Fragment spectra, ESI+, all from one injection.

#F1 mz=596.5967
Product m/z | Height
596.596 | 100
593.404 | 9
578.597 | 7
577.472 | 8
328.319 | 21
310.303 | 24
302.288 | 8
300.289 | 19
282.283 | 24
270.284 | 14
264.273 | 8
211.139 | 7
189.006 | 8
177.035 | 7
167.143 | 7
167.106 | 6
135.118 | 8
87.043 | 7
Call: Fragments with one fitting formula: 135.118 C10H15+, 87.043 C4H7O2+. RT 719 s.

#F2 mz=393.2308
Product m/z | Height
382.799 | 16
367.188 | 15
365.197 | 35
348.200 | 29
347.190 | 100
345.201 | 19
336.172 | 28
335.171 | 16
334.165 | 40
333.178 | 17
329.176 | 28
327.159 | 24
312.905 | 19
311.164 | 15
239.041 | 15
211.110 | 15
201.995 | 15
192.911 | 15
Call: Mass differences fit C2H4 to 365.197, C2H6O to 347.190. Ranked ion formulas (unconfirmed): C23H29N4O2+ (score 0.10, explains 58%). RT 899 s.

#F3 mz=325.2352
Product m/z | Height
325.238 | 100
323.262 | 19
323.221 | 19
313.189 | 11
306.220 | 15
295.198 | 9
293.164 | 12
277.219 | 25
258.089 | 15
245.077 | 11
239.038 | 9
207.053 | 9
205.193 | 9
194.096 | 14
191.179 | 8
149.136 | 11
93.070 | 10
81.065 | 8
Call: Ion formula probably C17H34NaO4+. Another ion of the same compound would help confirm this. RT 406 s.

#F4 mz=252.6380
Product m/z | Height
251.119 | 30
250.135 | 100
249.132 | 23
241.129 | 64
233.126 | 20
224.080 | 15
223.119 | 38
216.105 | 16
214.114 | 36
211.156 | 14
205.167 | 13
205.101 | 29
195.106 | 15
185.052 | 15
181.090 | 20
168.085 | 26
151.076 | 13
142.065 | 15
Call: Not annotated. RT 260 s.

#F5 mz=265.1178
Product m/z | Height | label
265.119 | 100 | C11H18N2NaO4+ (precursor)
259.039 | 12 | 
249.112 | 5 | 
220.105 | 5 | 
219.060 | 5 | 
192.068 | 4 | C10H10NO3+ loss of CH8NNaO
183.125 | 4 | 
178.144 | 4 | 
166.049 | 30 | 
164.090 | 4 | 
152.071 | 10 | C8H10NO2+ loss of C3H8NNaO2
132.092 | 4 | 
124.076 | 5 | 
120.082 | 62 | C8H10N+ loss of C3H8NNaO4
116.072 | 10 | C5H10NO2+ loss of C6H8NNaO2
86.096 | 6 | C5H12N+ loss of C6H6NNaO4
84.082 | 4 | C5H10N+ loss of C6H8NNaO4
84.047 | 6 | 
Call: Ion C11H18N2NaO4+, likely [M+Na]+ of C11H18N2O4; structure open. Another ion of the same compound would help confirm this. Estimated probability 0.75. RT 129 s.

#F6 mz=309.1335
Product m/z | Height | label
307.115 | 11 | 
300.683 | 11 | 
278.055 | 12 | 
263.153 | 14 | 
262.152 | 15 | 
204.103 | 17 | 
197.134 | 10 | 
162.044 | 36 | 
155.062 | 10 | C10H7N2+ loss of C2H10N4O4
148.101 | 23 | 
136.063 | 100 | C5H6N5+ loss of C7H11NO4
132.043 | 10 | 
126.036 | 14 | 
120.077 | 15 | C3H10N3O2+ loss of C9H7N3O2
116.069 | 23 | 
113.061 | 12 | C6H9O2+ loss of C6H8N6O2
110.063 | 12 | 
86.095 | 23 | C5H12N+
Call: Ion C12H17N6O4+, likely [M+H]+ of C12H16N6O4; structure open. A better scan would help confirm this. Estimated probability 0.86. RT 153 s.

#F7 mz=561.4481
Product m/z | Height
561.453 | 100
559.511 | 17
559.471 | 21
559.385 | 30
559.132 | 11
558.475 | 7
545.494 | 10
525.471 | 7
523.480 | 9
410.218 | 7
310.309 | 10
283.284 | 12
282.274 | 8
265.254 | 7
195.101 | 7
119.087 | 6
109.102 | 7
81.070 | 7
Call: Mass differences fit HCl to 525.471. RT 811 s.

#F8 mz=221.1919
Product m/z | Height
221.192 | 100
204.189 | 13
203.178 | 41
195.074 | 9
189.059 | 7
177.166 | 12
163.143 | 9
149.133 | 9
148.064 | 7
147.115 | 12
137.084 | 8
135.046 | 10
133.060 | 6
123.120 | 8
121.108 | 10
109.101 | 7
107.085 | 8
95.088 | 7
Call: Ion formula probably C15H25O+. RT 493 s.

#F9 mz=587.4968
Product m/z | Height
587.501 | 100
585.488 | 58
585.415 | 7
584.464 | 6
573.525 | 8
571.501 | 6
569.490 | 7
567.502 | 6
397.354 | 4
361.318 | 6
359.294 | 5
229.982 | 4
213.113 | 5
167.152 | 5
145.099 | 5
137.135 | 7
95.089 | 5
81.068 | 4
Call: Ion formula probably C36H68NaO4+. A better scan would help confirm this. RT 804 s.

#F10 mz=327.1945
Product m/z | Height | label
325.201 | 21 | 
310.209 | 10 | 
291.217 | 6 | 
289.182 | 8 | 
278.913 | 8 | 
251.122 | 7 | 
245.225 | 7 | 
244.030 | 6 | 
229.157 | 10 | C11H21N2O3+ loss of C5H6O2
196.138 | 30 | 
177.084 | 6 | 
169.139 | 9 | 
168.140 | 29 | C10H18NO+ loss of C6H9NO4
167.142 | 7 | 
151.113 | 8 | C10H15O+ loss of C6H12N2O4
123.044 | 8 | C7H7O2+
116.071 | 100 | C5H10NO2+
83.048 | 7 | C5H7O+
Call: Ion C16H27N2O5+, likely [M+H]+ of C16H26N2O5; structure open. A better scan would help confirm this. Estimated probability 0.70. RT 290 s.

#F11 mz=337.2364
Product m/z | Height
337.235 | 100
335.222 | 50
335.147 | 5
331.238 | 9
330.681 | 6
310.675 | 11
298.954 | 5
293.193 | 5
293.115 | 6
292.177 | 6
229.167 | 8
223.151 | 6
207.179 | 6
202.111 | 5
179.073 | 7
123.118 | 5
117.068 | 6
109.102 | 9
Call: Mass differences fit C2H7N to 292.177. Fragments with one fitting formula: 123.118 C9H15+, 109.102 C8H13+. Ranked ion formulas (unconfirmed): C20H33O4+ (score 0.16, explains 32%). RT 457 s.

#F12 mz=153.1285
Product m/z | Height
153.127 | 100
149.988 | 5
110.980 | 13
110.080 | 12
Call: Ion formula probably C10H17O+. RT 374 s.

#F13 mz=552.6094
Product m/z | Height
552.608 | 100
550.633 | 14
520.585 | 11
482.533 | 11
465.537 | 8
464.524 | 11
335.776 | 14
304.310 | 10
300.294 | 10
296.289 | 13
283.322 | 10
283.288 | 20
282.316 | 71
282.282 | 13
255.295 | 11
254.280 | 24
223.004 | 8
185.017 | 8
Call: Mass differences fit CH4O to 520.585. RT 858 s.

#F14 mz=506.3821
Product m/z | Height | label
506.381 | 33 | C30H52NO5+ (precursor)
504.384 | 21 | 
504.345 | 14 | 
503.371 | 22 | 
489.381 | 19 | 
488.373 | 39 | C30H50NO4+ loss of H2O
485.356 | 16 | 
471.366 | 25 | 
470.369 | 100 | C30H48NO3+ loss of 2 H2O
362.277 | 21 | 
339.275 | 27 | 
264.270 | 17 | C18H34N+
236.069 | 16 | 
187.149 | 18 | C14H19+
171.122 | 14 | 
159.118 | 14 | C12H15+
147.119 | 13 | C11H15+
132.102 | 34 | C6H14NO2+
Call: Ion formula probably C30H52NO5+. Class: Steroids and steroid derivatives. Estimated probability 0.81. RT 434 s.

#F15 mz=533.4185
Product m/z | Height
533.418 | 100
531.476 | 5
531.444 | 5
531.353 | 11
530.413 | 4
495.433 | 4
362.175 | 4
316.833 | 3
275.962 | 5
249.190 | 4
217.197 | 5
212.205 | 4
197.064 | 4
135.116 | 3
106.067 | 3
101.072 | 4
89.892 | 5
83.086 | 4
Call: Fragments with one fitting formula: 101.072 C4H9N2O+, 83.086 C6H11+. RT 772 s.

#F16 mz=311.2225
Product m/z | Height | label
293.208 | 10 | 
240.165 | 11 | 
236.119 | 8 | 
220.177 | 10 | 
219.179 | 32 | 
201.169 | 17 | 
193.192 | 8 | 
192.182 | 19 | 
191.180 | 100 | C14H23+ loss of C4H8O4
176.168 | 12 | 
158.056 | 10 | 
156.040 | 10 | 
121.101 | 11 | C9H13+ loss of C9H18O4
109.100 | 23 | 
107.086 | 12 | C8H11+
105.068 | 20 | 
95.085 | 14 | C7H11+
81.069 | 27 | C6H9+
Call: Ion formula probably C18H31O4+. Estimated probability 0.83. RT 440 s.
Structure candidates for C18H30O4 [M+H]+, most likely first: CC(=O)OCC1C(OC(C)=O)CCC2C(C)(C)CCCC12C 7%; COC(=O)C1C(C)(OC(C)=O)CCC2C(C)(C)CCCC21C 5%; dimethyl 2,3-dicyclohexylbutanedioate, COC(=O)C(C1CCCCC1)C(C(=O)OC)C1CCCCC1 4%; not listed 84%

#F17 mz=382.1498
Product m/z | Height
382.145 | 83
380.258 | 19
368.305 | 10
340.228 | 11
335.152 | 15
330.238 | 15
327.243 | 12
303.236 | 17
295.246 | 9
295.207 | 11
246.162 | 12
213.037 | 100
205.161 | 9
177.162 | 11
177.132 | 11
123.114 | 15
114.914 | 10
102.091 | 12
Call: Not annotated. RT 396 s.

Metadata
Organism or sample type: Mus musculus
Acquired on: maXis
Preparation in this study: Feces extracted with ethanol-water (9:1), sulfadimethoxine internal standard; reverse-phase C18 LC-MS, ESI positive, maXis Impact HD.
Material: feces
Treatment: high-fat diet
Method: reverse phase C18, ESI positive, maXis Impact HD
Health: NASH, obese, no IgM
Extract: ethanol-water (9:1)
Strain: C57Bl/6
Antibiotics: none
Time: 11 months
Project: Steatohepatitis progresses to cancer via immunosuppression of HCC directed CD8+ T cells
